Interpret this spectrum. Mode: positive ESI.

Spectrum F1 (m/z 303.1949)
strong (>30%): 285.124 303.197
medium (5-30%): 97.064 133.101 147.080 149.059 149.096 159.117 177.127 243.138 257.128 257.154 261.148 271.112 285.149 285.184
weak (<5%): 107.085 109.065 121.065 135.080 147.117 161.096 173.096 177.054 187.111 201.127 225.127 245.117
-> Precursor loses H2O to 285.184, C3H6 to 261.148, C2H6O to 257.154. Fragment formulas: 261.148 C16H21O3+, 257.154 C17H21O2+, 243.138 C16H19O2+, 177.127 C12H17O+, 159.117 C12H15+, 147.080 C10H11O+. Ion C19H27O3+, likely [M+H]+ of C19H26O3; structure open. tR 741 s.

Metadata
Source given for the study: environmental samples
Instrument: Q Exactive
Preparation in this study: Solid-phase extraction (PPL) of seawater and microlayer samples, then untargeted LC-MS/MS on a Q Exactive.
Sample metadata: setting: seaspray mesocosm; material: total organic matter; extract: solid-phase extraction (PPL)
Dataset: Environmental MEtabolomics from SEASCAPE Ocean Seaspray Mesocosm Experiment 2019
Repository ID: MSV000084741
